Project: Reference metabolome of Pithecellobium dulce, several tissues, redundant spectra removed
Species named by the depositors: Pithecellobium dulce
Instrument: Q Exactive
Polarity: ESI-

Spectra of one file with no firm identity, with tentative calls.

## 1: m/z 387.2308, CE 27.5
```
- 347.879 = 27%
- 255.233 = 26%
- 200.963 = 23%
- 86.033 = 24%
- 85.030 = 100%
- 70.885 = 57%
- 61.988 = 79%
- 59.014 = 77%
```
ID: Small ions: 85.030 C4H5O2-, 59.014 C2H3O2-. No formula scored well. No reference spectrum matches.

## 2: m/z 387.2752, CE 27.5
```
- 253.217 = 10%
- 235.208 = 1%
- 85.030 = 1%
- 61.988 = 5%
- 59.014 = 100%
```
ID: Probably MG 16:1, C19H36O4, as [M+CH3COO]-.
Annotated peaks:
- 59.014 C2H3O2-
- 253.217 C16H29O2-

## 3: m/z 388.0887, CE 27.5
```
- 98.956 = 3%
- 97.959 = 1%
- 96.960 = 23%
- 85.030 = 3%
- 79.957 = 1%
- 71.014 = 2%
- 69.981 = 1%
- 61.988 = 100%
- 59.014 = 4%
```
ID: Ranked ion formulas (unconfirmed): C16H22NO6S2- (score 0.38, explains 84%). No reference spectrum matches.

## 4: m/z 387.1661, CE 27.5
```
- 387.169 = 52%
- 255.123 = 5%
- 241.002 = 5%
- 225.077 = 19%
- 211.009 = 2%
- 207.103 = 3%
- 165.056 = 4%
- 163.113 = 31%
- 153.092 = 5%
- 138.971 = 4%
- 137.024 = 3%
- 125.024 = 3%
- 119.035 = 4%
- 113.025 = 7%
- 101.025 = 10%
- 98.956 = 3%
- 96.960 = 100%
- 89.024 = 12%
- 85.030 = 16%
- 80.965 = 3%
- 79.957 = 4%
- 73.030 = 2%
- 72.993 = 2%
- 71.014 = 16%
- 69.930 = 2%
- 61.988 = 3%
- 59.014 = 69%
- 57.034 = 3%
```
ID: Ion formula probably C18H27O9-. The call may need more than this one scan.
Possible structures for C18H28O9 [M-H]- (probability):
- CC(=O)OCC1OC(OCC=C(C)CCC=C(C)C(=O)O)C(O)C(O)C1O (in silico) (0.10)
- other (0.90)
Annotated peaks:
- 59.014 C2H3O2-
- 71.014 C3H3O2-
- 85.030 C4H5O2-
- 89.024 C3H5O3-
- 101.025 C4H5O3-
- 113.025 C5H5O3-
- 119.035 C4H7O4-
- 153.092 C9H13O2-
- 163.113 C11H15O-
- 225.077 C11H13O5-
- 255.123 C13H19O5-
- 387.169 C18H27O9- precursor

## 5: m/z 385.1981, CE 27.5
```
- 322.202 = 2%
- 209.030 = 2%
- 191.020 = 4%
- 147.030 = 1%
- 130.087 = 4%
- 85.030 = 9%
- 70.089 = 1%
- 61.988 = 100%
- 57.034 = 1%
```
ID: Ion formula probably C18H29N2O7-.
Annotated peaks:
- 85.030 C4H5O2-
- 130.087 C6H12NO2-

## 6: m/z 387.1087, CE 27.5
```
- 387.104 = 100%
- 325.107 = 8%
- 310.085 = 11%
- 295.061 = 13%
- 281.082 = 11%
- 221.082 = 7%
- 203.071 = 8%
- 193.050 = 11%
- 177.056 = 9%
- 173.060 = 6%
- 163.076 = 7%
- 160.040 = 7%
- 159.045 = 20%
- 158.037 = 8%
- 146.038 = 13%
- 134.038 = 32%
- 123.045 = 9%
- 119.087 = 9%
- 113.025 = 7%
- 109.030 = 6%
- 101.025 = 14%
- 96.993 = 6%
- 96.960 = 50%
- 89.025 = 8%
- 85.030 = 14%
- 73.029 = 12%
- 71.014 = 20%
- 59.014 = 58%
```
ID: Small ions: 123.045 C7H7O2-, 119.087 C9H11-, 113.025 C5H5O3-, 109.030 C6H5O2-, 101.025 C4H5O3-, 89.025 C3H5O3-, 85.030 C4H5O2-, 73.029 C3H5O2-, 71.014 C3H3O2-, 59.014 C2H3O2-. No formula scored well. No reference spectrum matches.

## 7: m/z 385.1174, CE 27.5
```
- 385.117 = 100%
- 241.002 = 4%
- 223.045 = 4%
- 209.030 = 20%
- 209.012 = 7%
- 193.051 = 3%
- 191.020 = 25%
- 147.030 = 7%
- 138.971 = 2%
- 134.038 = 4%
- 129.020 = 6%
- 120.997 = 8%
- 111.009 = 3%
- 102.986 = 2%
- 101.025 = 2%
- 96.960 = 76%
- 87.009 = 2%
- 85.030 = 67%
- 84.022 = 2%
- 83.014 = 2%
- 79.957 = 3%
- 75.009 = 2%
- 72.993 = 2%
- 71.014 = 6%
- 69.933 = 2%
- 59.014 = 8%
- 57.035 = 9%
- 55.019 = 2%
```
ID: Ion formula probably C14H25O10S-.
Annotated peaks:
- 57.035 C3H5O-
- 59.014 C2H3O2-
- 71.014 C3H3O2-
- 85.030 C4H5O2-
- 96.960 HO4S-
- 120.997 C3H5O3S-
- 129.020 C5H5O4-
- 147.030 C5H7O5-
- 191.020 C6H7O7-
- 209.012 C6H9O6S-
- 209.030 C6H9O8-
- 241.002 C6H9O8S-
- 385.117 C14H25O10S- precursor

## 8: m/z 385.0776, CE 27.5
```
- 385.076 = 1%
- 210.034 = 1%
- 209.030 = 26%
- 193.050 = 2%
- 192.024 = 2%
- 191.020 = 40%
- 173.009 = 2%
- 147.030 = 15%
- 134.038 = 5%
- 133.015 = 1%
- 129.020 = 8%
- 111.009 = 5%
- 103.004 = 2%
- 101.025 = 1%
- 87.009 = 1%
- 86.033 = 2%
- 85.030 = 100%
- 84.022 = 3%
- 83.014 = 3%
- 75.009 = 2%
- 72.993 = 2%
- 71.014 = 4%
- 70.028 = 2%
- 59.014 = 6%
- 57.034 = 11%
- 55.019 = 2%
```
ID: Likely O-Feruloylgalactaric acid, COc1cc(C=CC(=O)OC(C(=O)O)C(O)C(O)C(O)C(=O)O)ccc1O (C16H18O11, [M-H]-).
Possible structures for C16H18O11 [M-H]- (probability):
- O-Feruloylgalactaric acid, COc1cc(C=CC(=O)OC(C(=O)O)C(O)C(O)C(O)C(=O)O)ccc1O (0.82)
- other (0.18)
Annotated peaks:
- 57.034 C3H5O-
- 59.014 C2H3O2- acetate or sugar cross-ring ion
- 71.014 C3H3O2-
- 85.030 C4H5O2-
- 111.009 C5H3O3-
- 129.020 C5H5O4-
- 147.030 C5H7O5-
- 191.020 C6H7O7- (piece *C(C(=O)O)C(O)C(O)C(O)C(=O)O)
- 209.030 C6H9O8- (piece *OC(C(=O)O)C(O)C(O)C(O)C(=O)O)
- 385.076 C16H17O11- precursor

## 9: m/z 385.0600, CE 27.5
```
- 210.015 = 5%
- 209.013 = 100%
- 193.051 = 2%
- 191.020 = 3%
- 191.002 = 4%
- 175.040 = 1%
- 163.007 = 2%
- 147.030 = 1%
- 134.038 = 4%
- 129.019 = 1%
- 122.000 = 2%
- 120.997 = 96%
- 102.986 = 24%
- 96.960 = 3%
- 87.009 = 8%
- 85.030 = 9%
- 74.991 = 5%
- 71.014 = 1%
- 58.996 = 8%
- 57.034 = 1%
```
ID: Ranked ion formulas (unconfirmed): C16H17O9S- (score 0.68, explains 98%). If right, neutral C16H18O9S, [M-H]-. If C16H17O9S-: main product ions: 209.013 C6H9O6S-, 120.997 C3H5O3S-, 102.986 C3H3O2S-, 87.009 C3H3O3-, 85.030 C4H5O2-, 74.991 C2H3OS-, 58.996 C2H3S-. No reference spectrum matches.

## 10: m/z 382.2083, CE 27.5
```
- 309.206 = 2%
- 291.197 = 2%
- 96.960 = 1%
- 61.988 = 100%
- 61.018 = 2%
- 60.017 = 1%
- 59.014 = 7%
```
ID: Small ions: 59.014 C2H3O2-. Ranked ion formulas (unconfirmed): C16H32NO9- (score 0.49, explains 66%). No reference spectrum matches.

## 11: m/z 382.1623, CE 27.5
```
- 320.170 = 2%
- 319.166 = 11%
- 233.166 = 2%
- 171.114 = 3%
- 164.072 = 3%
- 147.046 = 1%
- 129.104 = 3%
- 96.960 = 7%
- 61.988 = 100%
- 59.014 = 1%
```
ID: Ranked ion formulas (unconfirmed): C17H24N3O7- (score 0.12, explains 85%). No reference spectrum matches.

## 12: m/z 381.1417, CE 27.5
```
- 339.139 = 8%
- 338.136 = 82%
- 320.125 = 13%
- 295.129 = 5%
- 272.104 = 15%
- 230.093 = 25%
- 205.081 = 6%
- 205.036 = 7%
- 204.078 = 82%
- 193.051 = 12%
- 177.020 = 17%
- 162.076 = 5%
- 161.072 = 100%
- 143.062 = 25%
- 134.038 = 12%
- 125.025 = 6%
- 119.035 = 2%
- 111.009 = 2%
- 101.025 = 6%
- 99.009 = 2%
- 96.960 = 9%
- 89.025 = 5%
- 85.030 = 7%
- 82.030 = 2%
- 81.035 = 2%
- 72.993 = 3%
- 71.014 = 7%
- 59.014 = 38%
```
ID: Neutral losses: HNCO to 338.136. Small ions: 143.062 C9H7N2-, 125.025 C6H5O3-, 101.025 C4H5O3-, 85.030 C4H5O2-, 71.014 C3H3O2-, 59.014 C2H3O2-. Ranked ion formulas (unconfirmed): C16H21N4O7- (score 0.18, explains 88%). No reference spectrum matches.

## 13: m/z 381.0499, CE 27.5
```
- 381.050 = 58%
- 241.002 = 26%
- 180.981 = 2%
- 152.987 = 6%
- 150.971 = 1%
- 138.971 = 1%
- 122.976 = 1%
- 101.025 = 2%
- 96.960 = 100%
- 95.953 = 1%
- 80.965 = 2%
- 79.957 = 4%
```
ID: C13H17O11S-; most likely C13H18O11S as [M-H]-. No structure assigned.
Possible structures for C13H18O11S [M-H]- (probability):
- O=S(=O)(O)OCc1cccc(O)c1OC1OC(CO)C(O)C(O)C1O (0.20)
- other (0.80)
Annotated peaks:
- 96.960 HO4S-
- 152.987 C3H5O5S-
- 241.002 C6H9O8S-
- 381.050 C13H17O11S- precursor

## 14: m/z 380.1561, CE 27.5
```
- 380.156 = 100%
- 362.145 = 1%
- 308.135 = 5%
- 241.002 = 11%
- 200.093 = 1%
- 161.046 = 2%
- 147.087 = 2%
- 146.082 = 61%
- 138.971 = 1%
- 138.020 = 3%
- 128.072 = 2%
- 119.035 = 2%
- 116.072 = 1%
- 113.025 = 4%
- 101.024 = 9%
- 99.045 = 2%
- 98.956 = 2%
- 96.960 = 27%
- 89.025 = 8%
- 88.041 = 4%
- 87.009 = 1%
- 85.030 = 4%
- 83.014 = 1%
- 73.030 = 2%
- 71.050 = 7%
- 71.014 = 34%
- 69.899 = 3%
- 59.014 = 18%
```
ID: [M-H]- of C15H27NO10; a weak lead is CC(C)(COC1OC(CO)C(O)C(O)C1O)C(O)C(=O)NCCC(=O)O or something close to it.
Possible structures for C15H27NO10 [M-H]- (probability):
- CC(C)(COC1OC(CO)C(O)C(O)C1O)C(O)C(=O)NCCC(=O)O (0.69)
- other (0.31)
Annotated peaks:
- 59.014 C2H3O2-
- 71.014 C3H3O2-
- 71.050 C4H7O-
- 85.030 C4H5O2-
- 88.041 C3H6NO2-
- 89.025 C3H5O3-
- 101.024 C4H5O3-
- 113.025 C5H5O3-
- 138.020 C6H4NO3-
- 146.082 C6H12NO3-
- 308.135 C12H22NO8- (C3H4O2 lost)
- 380.156 C15H26NO10- precursor

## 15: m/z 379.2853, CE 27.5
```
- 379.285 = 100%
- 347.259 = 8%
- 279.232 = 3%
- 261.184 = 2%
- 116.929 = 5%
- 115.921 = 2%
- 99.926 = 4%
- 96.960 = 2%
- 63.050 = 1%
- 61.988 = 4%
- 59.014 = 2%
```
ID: Ion formula probably C23H39O4-.

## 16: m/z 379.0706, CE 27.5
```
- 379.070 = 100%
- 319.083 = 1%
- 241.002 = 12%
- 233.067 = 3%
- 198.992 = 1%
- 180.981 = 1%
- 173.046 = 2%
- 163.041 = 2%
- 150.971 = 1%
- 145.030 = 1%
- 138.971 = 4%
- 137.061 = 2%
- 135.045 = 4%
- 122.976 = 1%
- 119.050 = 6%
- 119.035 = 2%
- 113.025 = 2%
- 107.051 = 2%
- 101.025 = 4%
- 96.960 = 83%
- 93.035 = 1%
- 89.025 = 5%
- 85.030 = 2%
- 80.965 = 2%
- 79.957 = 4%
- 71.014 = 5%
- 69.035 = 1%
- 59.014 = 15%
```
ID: C14H19O10S-; most likely C14H20O10S as [M-H]-. No structure assigned.
Annotated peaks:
- 59.014 C2H3O2-
- 71.014 C3H3O2-
- 89.025 C3H5O3-
- 96.960 HO4S-
- 101.025 C4H5O3-
- 119.050 C8H7O-
- 135.045 C8H7O2-
- 138.971 C2H3O5S-
- 241.002 C6H9O8S-
- 379.070 C14H19O10S- precursor

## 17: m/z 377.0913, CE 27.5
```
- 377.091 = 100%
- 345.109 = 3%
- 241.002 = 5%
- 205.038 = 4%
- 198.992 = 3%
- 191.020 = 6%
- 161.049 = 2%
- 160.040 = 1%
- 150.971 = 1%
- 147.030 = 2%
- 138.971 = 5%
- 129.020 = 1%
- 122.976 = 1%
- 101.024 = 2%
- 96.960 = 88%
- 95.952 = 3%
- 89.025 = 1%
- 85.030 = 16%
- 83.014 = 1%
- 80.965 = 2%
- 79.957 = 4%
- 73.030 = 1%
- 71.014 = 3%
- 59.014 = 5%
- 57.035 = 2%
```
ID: C15H21O9S-; most likely C15H22O9S as [M-H]-. No structure assigned.
Annotated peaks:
- 59.014 C2H3O2-
- 85.030 C4H5O2-
- 96.960 HO4S-
- 138.971 C2H3O5S-
- 191.020 C6H7O7-
- 241.002 C6H9O8S-
- 377.091 C15H21O9S- precursor

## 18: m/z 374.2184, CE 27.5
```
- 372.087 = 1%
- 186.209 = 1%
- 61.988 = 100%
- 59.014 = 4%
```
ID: Ion formula probably C18H32NO7-.

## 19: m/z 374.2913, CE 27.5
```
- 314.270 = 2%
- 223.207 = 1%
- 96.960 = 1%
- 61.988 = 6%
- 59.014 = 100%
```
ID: C20H40NO5-; most likely C20H41NO5 as [M-H]-. No structure assigned.
Annotated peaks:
- 59.014 C2H3O2-
